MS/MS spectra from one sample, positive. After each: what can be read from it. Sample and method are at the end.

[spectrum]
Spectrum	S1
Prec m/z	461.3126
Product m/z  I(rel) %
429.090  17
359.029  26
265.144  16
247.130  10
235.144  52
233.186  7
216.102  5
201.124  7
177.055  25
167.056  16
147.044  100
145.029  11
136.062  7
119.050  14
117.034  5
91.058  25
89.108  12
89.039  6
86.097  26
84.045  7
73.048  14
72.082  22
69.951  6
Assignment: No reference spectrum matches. Tentative formulas, best first: C25H41N4O4+ (46% of fragment height). Fragments with one fitting formula: 167.056 C6H7N4O2+, 136.062 C5H6N5+, 89.108 C4H13N2+, 89.039 C7H5+. Energy setting: 27.5.

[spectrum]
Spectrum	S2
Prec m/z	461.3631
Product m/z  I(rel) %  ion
205.123  10  C13H17O2+
203.107  5  C13H15O2+
191.107  5  C12H15O2+
177.092  6  C11H13O2+
165.091  100  C10H13O2+
163.112  4  C11H15O+
149.096  5  C10H13O+
137.096  10  C9H13O+
119.086  6  C9H11+
109.102  8  C8H13+
95.086  7  C7H11+
83.086  4  C6H11+
81.071  13  C6H9+
70.002  8
69.071  6  C5H9+
67.055  10  C5H7+
Assignment: Tentatively 13'-carboxy-alpha-tocopherol, Cc1c(C)c2c(c(C)c1O)CCC(C)(CCCC(C)CCCC(C)CCCC(C)C(=O)O)O2 or a related isomer (C29H48O4, [M+H]+). Energy setting: 27.5.
Ranked candidates for C29H48O4 [M+H]+: 13'-carboxy-alpha-tocopherol, Cc1c(C)c2c(c(C)c1O)CCC(C)(CCCC(C)CCCC(C)CCCC(C)C(=O)O)O2 0.52; none of these 0.48

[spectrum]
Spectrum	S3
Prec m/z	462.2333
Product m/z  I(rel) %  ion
445.113  6
427.103  8
409.092  8
397.092  9
367.081  16
343.081  25
313.070  34
298.048  6
265.143  100  C15H21O4+ (C6H15NO6 lost)
247.133  62  C15H19O3+
229.123  9  C15H17O2+
217.123  17  C14H17O2+
211.112  6  C15H15O+
207.102  5  C12H15O3+
201.128  7  C14H17O+
199.112  19  C14H15O+
189.091  6  C12H13O2+
187.112  8  C13H15O+
175.075  9  C11H11O2+
173.132  5  C13H17+
161.096  8  C11H13O+
159.117  6  C12H15+
159.081  5  C11H11O+
149.096  13  C10H13O+
147.081  8  C10H11O+
145.101  5  C11H13+
143.086  6  C11H11+
135.080  9  C9H11O+
131.086  9  C10H11+
121.102  5  C9H13+
119.086  18  C9H11+
105.070  9  C8H9+
95.050  6  C6H7O+
93.071  6  C7H9+
85.029  11  C4H5O2+
69.034  8  C4H5O+
Assignment: [M+NH4]+ of C21H32O10; probably dihydrophaseic acid 4-O-glucoside, CC(C=CC1(O)C2(C)COC1(C)CC(OC1OC(CO)C(O)C(O)C1O)C2)=CC(=O)O or a near isomer. Likely class: Prenol lipids. Energy setting: 27.5.
Ranked candidates for C21H32O10 [M+NH4]+: dihydrophaseic acid 4-O-glucoside, CC(C=CC1(O)C2(C)COC1(C)CC(OC1OC(CO)C(O)C(O)C1O)C2)=CC(=O)O 0.76; none of these 0.24

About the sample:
Organism listed for the study: Sagittaria trifolia
Acquired on: Q Exactive
Title: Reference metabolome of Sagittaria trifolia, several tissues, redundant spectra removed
